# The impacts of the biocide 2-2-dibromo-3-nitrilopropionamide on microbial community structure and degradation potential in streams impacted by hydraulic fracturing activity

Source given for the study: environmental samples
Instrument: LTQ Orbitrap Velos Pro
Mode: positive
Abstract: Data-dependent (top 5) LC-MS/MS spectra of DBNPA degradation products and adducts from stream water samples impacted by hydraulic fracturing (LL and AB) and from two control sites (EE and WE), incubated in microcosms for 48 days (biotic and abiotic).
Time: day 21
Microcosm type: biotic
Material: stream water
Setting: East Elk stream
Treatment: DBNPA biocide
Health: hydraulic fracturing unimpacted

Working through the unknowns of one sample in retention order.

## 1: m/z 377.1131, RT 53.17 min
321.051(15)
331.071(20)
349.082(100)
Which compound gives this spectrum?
Neutral losses: C2H4 to 349.082, C2H6O to 331.071, C4H8 to 321.051. Ranked ion formulas (unconfirmed): C21H17N2O5+, score 0.45. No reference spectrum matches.

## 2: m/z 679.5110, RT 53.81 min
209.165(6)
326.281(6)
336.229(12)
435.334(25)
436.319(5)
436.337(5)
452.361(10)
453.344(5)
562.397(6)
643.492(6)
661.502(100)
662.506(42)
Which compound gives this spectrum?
Ion C36H67N6O6+, likely [M+H]+ of C36H66N6O6; structure open.
Peaks: 209.165 = C12H21N2O+ | 326.281 = C18H36N3O2+ | 336.229 = C18H30N3O3+ | 435.334 = C24H43N4O3+ | 436.319 = C24H42N3O4+ | 452.361 = C24H46N5O3+ | 453.344 = C24H45N4O4+ | 562.397 = C30H52N5O5+ | 643.492 = C36H63N6O4+ (loss of 2 H2O) | 661.502 = C36H65N6O5+ (loss of H2O)
Ranked candidates for C36H66N6O6 [M+H]+: O=C1CCCCC(=O)NCCCCCCNC(=O)CCCCC(=O)NCCCCCCNC(=O)CCCCC(=O)NCCCCCCN1: 0.16 | not listed: 0.84

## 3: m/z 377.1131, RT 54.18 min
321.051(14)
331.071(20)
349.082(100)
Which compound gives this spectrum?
Neutral losses: C2H4 to 349.082, C2H6O to 331.071, C4H8 to 321.051. Ranked ion formulas (unconfirmed): C21H17N2O5+, score 0.44. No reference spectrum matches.

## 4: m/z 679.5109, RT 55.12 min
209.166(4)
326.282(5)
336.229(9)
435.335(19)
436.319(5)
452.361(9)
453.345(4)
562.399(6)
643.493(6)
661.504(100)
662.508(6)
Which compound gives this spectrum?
[M+H]+ of C36H66N6O6; a weak lead is O=C1CCCCC(=O)NCCCCCCNC(=O)CCCCC(=O)NCCCCCCNC(=O)CCCCC(=O)NCCCCCCN1 or something close to it.
Peaks: 209.166 = C12H21N2O+ | 336.229 = C18H30N3O3+ | 435.335 = C24H43N4O3+ | 436.319 = C24H42N3O4+ | 452.361 = C24H46N5O3+ | 453.345 = C24H45N4O4+ | 562.399 = C30H52N5O5+ | 643.493 = C36H63N6O4+ (loss of 2 H2O) | 661.504 = C36H65N6O5+ (loss of H2O)
Ranked candidates for C36H66N6O6 [M+H]+: O=C1CCCCC(=O)NCCCCCCNC(=O)CCCCC(=O)NCCCCCCNC(=O)CCCCC(=O)NCCCCCCN1: 0.38 | not listed: 0.62

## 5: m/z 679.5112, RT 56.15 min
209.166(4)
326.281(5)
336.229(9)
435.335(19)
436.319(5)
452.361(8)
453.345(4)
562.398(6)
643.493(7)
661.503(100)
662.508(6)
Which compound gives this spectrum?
[M+H]+ of C36H66N6O6; a weak lead is O=C1CCCCC(=O)NCCCCCCNC(=O)CCCCC(=O)NCCCCCCNC(=O)CCCCC(=O)NCCCCCCN1 or something close to it.
Peaks: 209.166 = C12H21N2O+ | 326.281 = C18H36N3O2+ | 336.229 = C18H30N3O3+ | 435.335 = C24H43N4O3+ | 436.319 = C24H42N3O4+ | 452.361 = C24H46N5O3+ | 453.345 = C24H45N4O4+ | 562.398 = C30H52N5O5+ | 643.493 = C36H63N6O4+ (loss of 2 H2O) | 661.503 = C36H65N6O5+ (loss of H2O)
Ranked candidates for C36H66N6O6 [M+H]+: O=C1CCCCC(=O)NCCCCCCNC(=O)CCCCC(=O)NCCCCCCNC(=O)CCCCC(=O)NCCCCCCN1: 0.38 | not listed: 0.62

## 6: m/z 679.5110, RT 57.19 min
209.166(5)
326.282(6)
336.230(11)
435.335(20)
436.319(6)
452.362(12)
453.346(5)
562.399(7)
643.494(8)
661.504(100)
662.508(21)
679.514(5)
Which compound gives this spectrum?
[M+H]+ of C36H66N6O6; a weak lead is O=C1CCCCC(=O)NCCCCCCNC(=O)CCCCC(=O)NCCCCCCNC(=O)CCCCC(=O)NCCCCCCN1 or something close to it.
Peaks: 209.166 = C12H21N2O+ | 435.335 = C24H43N4O3+ | 436.319 = C24H42N3O4+ | 452.362 = C24H46N5O3+ | 453.346 = C24H45N4O4+ | 562.399 = C30H52N5O5+ | 643.494 = C36H63N6O4+ (loss of 2 H2O) | 661.504 = C36H65N6O5+ (loss of H2O) | 679.514 = precursor
Ranked candidates for C36H66N6O6 [M+H]+: O=C1CCCCC(=O)NCCCCCCNC(=O)CCCCC(=O)NCCCCCCNC(=O)CCCCC(=O)NCCCCCCN1: 0.38 | not listed: 0.62

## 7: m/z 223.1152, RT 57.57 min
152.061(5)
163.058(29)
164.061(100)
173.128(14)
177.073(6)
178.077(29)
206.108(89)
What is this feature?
Composition C13H19OS+; not identified further. A better scan would help confirm this. Some main peaks are unassigned, so the spectrum may be mixed.

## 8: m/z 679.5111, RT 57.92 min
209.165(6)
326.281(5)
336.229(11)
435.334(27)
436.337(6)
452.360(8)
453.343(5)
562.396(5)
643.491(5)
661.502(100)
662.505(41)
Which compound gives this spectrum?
Ion C36H67N6O6+, likely [M+H]+ of C36H66N6O6; structure open.
Peaks: 209.165 = C12H21N2O+ | 326.281 = C18H36N3O2+ | 336.229 = C18H30N3O3+ | 435.334 = C24H43N4O3+ | 452.360 = C24H46N5O3+ | 453.343 = C24H45N4O4+ | 562.396 = C30H52N5O5+ | 643.491 = C36H63N6O4+ (loss of 2 H2O) | 661.502 = C36H65N6O5+ (loss of H2O)
Ranked candidates for C36H66N6O6 [M+H]+: O=C1CCCCC(=O)NCCCCCCNC(=O)CCCCC(=O)NCCCCCCNC(=O)CCCCC(=O)NCCCCCCN1: 0.16 | not listed: 0.84

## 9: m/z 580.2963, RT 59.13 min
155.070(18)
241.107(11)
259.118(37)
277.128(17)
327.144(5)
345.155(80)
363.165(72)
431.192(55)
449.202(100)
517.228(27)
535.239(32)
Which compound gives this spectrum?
Ion C26H46NO13+, likely [M+NH4]+ of C26H42O13; structure open. Likely class: Carboxylic acids and derivatives.
Peaks: 155.070 = C8H11O3+ | 241.107 = C12H17O5+ | 259.118 = C12H19O6+ | 277.128 = C12H21O7+ | 327.144 = C16H23O7+ | 345.155 = C16H25O8+ | 363.165 = C16H27O9+ | 431.192 = C20H31O10+ | 449.202 = C20H33O11+ | 517.228 = C24H37O12+ (loss of C2H9NO) | 535.239 = C24H39O13+ (loss of C2H7N)
Ranked candidates for C26H42O13 [M+NH4]+: CCOC(=O)CC(C)OC(=O)CC(C)OC(=O)CC(C)OC(=O)CC(C)OC(=O)CC(C)OC(=O)CC(C)O (in silico): 0.18 | not listed: 0.82

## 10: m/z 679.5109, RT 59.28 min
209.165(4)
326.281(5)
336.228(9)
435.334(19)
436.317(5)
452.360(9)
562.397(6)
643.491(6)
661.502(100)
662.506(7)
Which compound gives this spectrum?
[M+H]+ of C36H66N6O6; a weak lead is O=C1CCCCC(=O)NCCCCCCNC(=O)CCCCC(=O)NCCCCCCNC(=O)CCCCC(=O)NCCCCCCN1 or something close to it.
Peaks: 209.165 = C12H21N2O+ | 326.281 = C18H36N3O2+ | 336.228 = C18H30N3O3+ | 435.334 = C24H43N4O3+ | 436.317 = C24H42N3O4+ | 452.360 = C24H46N5O3+ | 562.397 = C30H52N5O5+ | 643.491 = C36H63N6O4+ (loss of 2 H2O) | 661.502 = C36H65N6O5+ (loss of H2O)
Ranked candidates for C36H66N6O6 [M+H]+: O=C1CCCCC(=O)NCCCCCCNC(=O)CCCCC(=O)NCCCCCCNC(=O)CCCCC(=O)NCCCCCCN1: 0.38 | not listed: 0.62

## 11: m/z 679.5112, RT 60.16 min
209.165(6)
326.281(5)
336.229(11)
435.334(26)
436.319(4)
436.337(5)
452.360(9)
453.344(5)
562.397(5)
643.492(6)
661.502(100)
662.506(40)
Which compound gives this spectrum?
Ion C36H67N6O6+, likely [M+H]+ of C36H66N6O6; structure open.
Peaks: 209.165 = C12H21N2O+ | 326.281 = C18H36N3O2+ | 336.229 = C18H30N3O3+ | 435.334 = C24H43N4O3+ | 436.319 = C24H42N3O4+ | 452.360 = C24H46N5O3+ | 453.344 = C24H45N4O4+ | 562.397 = C30H52N5O5+ | 643.492 = C36H63N6O4+ (loss of 2 H2O) | 661.502 = C36H65N6O5+ (loss of H2O)
Ranked candidates for C36H66N6O6 [M+H]+: O=C1CCCCC(=O)NCCCCCCNC(=O)CCCCC(=O)NCCCCCCNC(=O)CCCCC(=O)NCCCCCCN1: 0.16 | not listed: 0.84

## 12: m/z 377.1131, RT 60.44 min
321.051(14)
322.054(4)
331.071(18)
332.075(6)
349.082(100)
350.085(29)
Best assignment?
Neutral losses: C2H4 to 349.082, C2H6O to 331.071, C4H8 to 321.051. Ranked ion formulas (unconfirmed): C21H17N2O5+, score 0.36. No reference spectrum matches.

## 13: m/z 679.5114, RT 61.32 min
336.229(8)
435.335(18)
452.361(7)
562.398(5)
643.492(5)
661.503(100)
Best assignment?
[M+H]+ of C36H66N6O6; a weak lead is O=C1CCCCC(=O)NCCCCCCNC(=O)CCCCC(=O)NCCCCCCNC(=O)CCCCC(=O)NCCCCCCN1 or something close to it.
Peaks: 336.229 = C18H30N3O3+ | 435.335 = C24H43N4O3+ | 452.361 = C24H46N5O3+ | 562.398 = C30H52N5O5+ | 643.492 = C36H63N6O4+ (loss of 2 H2O) | 661.503 = C36H65N6O5+ (loss of H2O)
Ranked candidates for C36H66N6O6 [M+H]+: O=C1CCCCC(=O)NCCCCCCNC(=O)CCCCC(=O)NCCCCCCNC(=O)CCCCC(=O)NCCCCCCN1: 0.38 | not listed: 0.62

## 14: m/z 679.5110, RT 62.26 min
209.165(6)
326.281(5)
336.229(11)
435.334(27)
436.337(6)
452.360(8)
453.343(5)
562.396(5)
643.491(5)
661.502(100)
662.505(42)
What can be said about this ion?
Ion C36H67N6O6+, likely [M+H]+ of C36H66N6O6; structure open.
Peaks: 209.165 = C12H21N2O+ | 326.281 = C18H36N3O2+ | 336.229 = C18H30N3O3+ | 435.334 = C24H43N4O3+ | 452.360 = C24H46N5O3+ | 453.343 = C24H45N4O4+ | 562.396 = C30H52N5O5+ | 643.491 = C36H63N6O4+ (loss of 2 H2O) | 661.502 = C36H65N6O5+ (loss of H2O)
Ranked candidates for C36H66N6O6 [M+H]+: O=C1CCCCC(=O)NCCCCCCNC(=O)CCCCC(=O)NCCCCCCNC(=O)CCCCC(=O)NCCCCCCN1: 0.16 | not listed: 0.84

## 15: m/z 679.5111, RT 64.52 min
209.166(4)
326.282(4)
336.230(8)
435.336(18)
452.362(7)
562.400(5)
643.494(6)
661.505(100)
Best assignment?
[M+H]+ of C36H66N6O6; a weak lead is O=C1CCCCC(=O)NCCCCCCNC(=O)CCCCC(=O)NCCCCCCNC(=O)CCCCC(=O)NCCCCCCN1 or something close to it.
Peaks: 209.166 = C12H21N2O+ | 435.336 = C24H43N4O3+ | 452.362 = C24H46N5O3+ | 643.494 = C36H63N6O4+ (loss of 2 H2O) | 661.505 = C36H65N6O5+ (loss of H2O)
Ranked candidates for C36H66N6O6 [M+H]+: O=C1CCCCC(=O)NCCCCCCNC(=O)CCCCC(=O)NCCCCCCNC(=O)CCCCC(=O)NCCCCCCN1: 0.38 | not listed: 0.62

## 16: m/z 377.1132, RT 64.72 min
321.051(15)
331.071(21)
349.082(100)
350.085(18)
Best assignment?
Neutral losses: C2H4 to 349.082, C2H6O to 331.071, C4H8 to 321.051. Ranked ion formulas (unconfirmed): C21H17N2O5+, score 0.38. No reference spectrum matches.

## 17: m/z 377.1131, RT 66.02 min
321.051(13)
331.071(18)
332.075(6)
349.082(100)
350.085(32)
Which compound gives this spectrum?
Neutral losses: C2H4 to 349.082, C2H6O to 331.071, C4H8 to 321.051. No formula scored well. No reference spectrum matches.

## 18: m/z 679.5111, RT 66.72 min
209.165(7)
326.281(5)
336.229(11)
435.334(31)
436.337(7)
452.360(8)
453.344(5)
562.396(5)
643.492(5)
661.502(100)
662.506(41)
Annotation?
[M+H]+ of C36H66N6O6; a weak lead is O=C1CCCCC(=O)NCCCCCCNC(=O)CCCCC(=O)NCCCCCCNC(=O)CCCCC(=O)NCCCCCCN1 or something close to it.
Peaks: 209.165 = C12H21N2O+ | 326.281 = C18H36N3O2+ | 336.229 = C18H30N3O3+ | 435.334 = C24H43N4O3+ | 452.360 = C24H46N5O3+ | 453.344 = C24H45N4O4+ | 562.396 = C30H52N5O5+ | 643.492 = C36H63N6O4+ (loss of 2 H2O) | 661.502 = C36H65N6O5+ (loss of H2O)
Ranked candidates for C36H66N6O6 [M+H]+: O=C1CCCCC(=O)NCCCCCCNC(=O)CCCCC(=O)NCCCCCCNC(=O)CCCCC(=O)NCCCCCCN1: 0.37 | not listed: 0.63

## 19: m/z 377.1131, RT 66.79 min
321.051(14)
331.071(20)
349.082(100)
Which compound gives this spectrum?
Neutral losses: C2H4 to 349.082, C2H6O to 331.071, C4H8 to 321.051. Ranked ion formulas (unconfirmed): C21H17N2O5+, score 0.44. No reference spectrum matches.
